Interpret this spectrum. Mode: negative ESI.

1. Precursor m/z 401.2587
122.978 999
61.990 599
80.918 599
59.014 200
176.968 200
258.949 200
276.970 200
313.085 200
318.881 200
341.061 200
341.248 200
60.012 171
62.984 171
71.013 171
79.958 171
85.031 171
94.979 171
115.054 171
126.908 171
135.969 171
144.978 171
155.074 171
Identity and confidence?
By mass alone: 85.031 C4H5O2-, 59.014 C2H3O2-. The spectrum may be mixed. RT 3.2 min.

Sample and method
Species: Haliotis discus hannai
Instrument: ABI Sciex 5600 TripleTOF
Preparation in this study: Hepatopancreas of three pooled abalones ground in liquid nitrogen, extracted with methanol:acetonitrile:water 2:2:1, dried and reconstituted; HILIC UHPLC (BEH Amide) on TripleTOF 6600, positive and negative mode.
Study design: Juvenile Pacific abalone were acclimated at 10 °C or 30 °C for 62 days, then exposed to acute 31 °C heat stress. Hepatopancreas metabolomes were compared before and after heat exposure to study metabolic adaptation to heat.
Sample: material: hepatopancreas; method: negative ion mode, HILIC; acclimation: 30 °C for 62 days; treatment: 31 °C acute heat for 3 hours
Title: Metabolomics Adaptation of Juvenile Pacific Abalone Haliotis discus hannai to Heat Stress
